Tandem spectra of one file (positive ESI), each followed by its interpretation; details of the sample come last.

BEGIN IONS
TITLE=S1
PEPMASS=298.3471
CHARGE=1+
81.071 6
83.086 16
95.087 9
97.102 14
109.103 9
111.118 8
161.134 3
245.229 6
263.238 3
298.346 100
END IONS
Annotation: Tentative composition C20H44N+. tR 281 s.

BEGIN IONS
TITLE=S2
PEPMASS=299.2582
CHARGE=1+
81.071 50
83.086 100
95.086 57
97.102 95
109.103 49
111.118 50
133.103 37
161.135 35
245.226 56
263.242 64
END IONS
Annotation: Tentative composition C18H35O3+. A better scan would help confirm this. tR 282 s.

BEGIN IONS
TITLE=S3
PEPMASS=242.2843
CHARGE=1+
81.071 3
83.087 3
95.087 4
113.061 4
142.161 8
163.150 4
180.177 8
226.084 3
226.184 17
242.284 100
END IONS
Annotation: Tentative composition C16H36N+. A better scan would help confirm this. tR 283 s.

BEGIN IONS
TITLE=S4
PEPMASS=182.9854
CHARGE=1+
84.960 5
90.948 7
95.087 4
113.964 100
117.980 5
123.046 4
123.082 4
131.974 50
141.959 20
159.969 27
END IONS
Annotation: Reads as inorganic or metal-containing ion. tR 283 s.

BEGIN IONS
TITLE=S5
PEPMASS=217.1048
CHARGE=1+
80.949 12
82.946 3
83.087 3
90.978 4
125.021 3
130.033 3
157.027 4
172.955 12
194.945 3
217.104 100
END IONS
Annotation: Reads as inorganic or metal-containing ion. tR 283 s.

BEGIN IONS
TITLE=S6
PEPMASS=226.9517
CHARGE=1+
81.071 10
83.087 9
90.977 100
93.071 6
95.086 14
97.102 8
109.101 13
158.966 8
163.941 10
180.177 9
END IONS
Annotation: Probably not a sample metabolite as such: salt cluster ion, C3HO4F3Na3+. A better scan would help confirm this. tR 285 s.

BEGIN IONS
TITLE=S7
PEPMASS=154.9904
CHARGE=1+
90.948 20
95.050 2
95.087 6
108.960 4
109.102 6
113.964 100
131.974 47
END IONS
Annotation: Probably not a sample metabolite as such: iron adduct ion, FeC4H7N2O+. tR 287 s.

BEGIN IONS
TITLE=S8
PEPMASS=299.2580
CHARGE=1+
81.070 65 C6H9+
83.086 94 C6H11+
95.086 72 C7H11+
97.102 100 C7H13+
109.102 40
111.117 68 C8H15+
133.103 39
147.119 39
245.226 77 C18H29+ loss of 3 H2O
263.241 51
END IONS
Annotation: C18H35O3+; most likely C18H34O3 as [M+H]+. No structure assigned. tR 287 s.
Ranked candidates for C18H34O3 [M+H]+: FA 18:1+1O, CCCCCCCCC1OC1CCCCCCCC(=O)O (0.30); 10-Oxooctadecanoic acid, CCCCCCCCC(=O)CCCCCCCCC(=O)O (0.05); 12-Oxooctadecanoic acid, CCCCCCC(=O)CCCCCCCCCCC(=O)O (0.04); something else (0.61)

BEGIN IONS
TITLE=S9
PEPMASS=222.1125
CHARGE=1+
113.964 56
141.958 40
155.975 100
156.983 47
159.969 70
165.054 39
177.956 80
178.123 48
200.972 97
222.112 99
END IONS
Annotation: Ion formula C12H16NO3+; adduct and structure open. A better scan would help confirm this. Much of the strong signal is not assigned to this ion. tR 287 s.

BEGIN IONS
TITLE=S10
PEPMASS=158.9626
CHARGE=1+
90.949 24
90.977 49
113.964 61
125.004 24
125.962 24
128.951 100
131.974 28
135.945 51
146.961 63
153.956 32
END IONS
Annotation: Reads as inorganic or metal-containing ion. tR 288 s.

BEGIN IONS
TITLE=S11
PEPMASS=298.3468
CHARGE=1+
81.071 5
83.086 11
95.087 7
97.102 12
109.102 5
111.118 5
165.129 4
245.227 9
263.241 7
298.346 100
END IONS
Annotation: Tentative composition C20H44N+. tR 288 s.

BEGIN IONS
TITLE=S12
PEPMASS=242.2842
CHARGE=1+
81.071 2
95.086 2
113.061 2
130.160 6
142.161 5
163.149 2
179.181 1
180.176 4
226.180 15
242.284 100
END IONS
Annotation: Ion formula C16H36N+; adduct and structure open. A better scan would help confirm this. tR 289 s.

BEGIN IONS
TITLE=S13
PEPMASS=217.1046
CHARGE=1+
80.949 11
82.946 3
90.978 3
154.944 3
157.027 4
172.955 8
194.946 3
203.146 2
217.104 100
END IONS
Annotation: Reads as inorganic or metal-containing ion. tR 289 s.

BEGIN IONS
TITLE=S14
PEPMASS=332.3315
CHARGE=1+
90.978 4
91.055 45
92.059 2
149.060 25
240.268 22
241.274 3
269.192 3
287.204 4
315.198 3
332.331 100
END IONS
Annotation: Ion formula C23H42N+; adduct and structure open. tR 291 s.

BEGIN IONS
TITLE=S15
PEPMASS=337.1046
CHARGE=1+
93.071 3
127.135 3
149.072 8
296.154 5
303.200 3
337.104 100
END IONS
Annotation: Ion formula C18H18NaO5+; adduct and structure open. Another ion of the same compound would help confirm this. tR 291 s.

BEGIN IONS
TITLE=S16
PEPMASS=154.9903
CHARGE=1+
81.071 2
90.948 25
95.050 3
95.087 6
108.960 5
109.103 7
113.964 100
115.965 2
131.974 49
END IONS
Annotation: Probably not a sample metabolite as such: iron adduct ion, FeC4H7N2O+. tR 292 s.

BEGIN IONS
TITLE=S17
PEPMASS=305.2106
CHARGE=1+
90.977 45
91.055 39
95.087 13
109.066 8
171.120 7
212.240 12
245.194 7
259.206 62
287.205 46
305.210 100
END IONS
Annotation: Mass differences fit CH2O2 to 259.206. By mass alone: 91.055 C7H7+. Often a marker: 91.055 (benzyl or tropylium); isomers are possible. tR 293 s.

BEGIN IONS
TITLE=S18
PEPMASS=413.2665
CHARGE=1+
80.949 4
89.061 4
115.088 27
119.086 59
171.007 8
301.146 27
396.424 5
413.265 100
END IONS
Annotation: Ion formula C24H38NaO4+; adduct and structure open. A better scan would help confirm this. tR 293 s.

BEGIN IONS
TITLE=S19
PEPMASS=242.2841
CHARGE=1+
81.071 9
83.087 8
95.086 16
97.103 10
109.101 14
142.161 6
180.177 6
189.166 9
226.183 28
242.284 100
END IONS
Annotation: Tentative composition C16H36N+. tR 294 s.

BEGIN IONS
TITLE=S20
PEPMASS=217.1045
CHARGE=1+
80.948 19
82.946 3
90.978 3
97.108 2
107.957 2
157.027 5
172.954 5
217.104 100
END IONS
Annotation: Reads as inorganic or metal-containing ion. tR 295 s.

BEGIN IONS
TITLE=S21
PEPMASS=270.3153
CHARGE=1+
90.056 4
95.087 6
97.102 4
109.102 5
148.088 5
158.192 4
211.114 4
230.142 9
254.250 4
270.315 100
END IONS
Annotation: Tentative composition C18H40N+. tR 295 s.

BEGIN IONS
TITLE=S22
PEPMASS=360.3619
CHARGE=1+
91.055 38 C7H7+
92.059 4
119.086 86 C9H11+
120.090 4
163.077 5
240.271 11
268.304 19
269.306 4
328.192 3
360.362 100 C25H46N+ (precursor)
END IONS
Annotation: Ion formula C25H46N+; adduct and structure open. A better scan would help confirm this. tR 296 s.

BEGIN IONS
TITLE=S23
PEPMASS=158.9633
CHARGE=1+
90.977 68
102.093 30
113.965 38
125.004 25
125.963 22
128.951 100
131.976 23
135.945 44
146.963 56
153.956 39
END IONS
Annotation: Reads as inorganic or metal-containing ion. tR 298 s.

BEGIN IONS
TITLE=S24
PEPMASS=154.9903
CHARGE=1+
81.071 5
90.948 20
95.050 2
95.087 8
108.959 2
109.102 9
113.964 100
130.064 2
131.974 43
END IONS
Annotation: Probably not a sample metabolite as such: iron adduct ion, FeC4H7N2O+. tR 298 s.

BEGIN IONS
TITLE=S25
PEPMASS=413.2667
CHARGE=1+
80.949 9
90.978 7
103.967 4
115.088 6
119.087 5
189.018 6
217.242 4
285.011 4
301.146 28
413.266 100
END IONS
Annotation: Ion formula C24H38NaO4+; adduct and structure open. A better scan would help confirm this. tR 299 s.

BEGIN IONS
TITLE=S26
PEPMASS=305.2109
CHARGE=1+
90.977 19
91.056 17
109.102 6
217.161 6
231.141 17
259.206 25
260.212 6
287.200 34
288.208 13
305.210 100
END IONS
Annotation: C19H29O3+; most likely C19H28O3 as [M+H]+. No structure assigned. tR 299 s.

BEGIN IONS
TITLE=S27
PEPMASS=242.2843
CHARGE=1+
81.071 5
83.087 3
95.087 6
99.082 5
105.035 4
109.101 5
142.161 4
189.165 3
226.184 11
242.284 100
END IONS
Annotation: Tentative composition C16H36N+. tR 300 s.

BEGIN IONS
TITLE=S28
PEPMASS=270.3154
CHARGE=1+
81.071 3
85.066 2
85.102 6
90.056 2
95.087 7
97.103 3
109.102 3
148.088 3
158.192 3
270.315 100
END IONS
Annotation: Ion formula C18H40N+; adduct and structure open. tR 300 s.

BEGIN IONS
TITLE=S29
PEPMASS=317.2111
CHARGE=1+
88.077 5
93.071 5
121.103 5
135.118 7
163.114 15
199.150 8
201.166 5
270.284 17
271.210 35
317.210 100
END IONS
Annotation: Ion formula C20H29O3+; adduct and structure open. A better scan would help confirm this. tR 301 s.

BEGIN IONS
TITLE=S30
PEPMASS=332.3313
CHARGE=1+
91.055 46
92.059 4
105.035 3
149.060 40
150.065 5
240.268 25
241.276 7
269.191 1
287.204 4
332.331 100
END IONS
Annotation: Ion formula C23H42N+; adduct and structure open. tR 303 s.

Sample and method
Listed for the study as a whole: Homo sapiens, environmental samples
MS platform: Orbitrap (Q-Exactive)
Study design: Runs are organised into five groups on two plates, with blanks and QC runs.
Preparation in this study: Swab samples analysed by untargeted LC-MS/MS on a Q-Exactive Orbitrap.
Sample: material: swab
Accession: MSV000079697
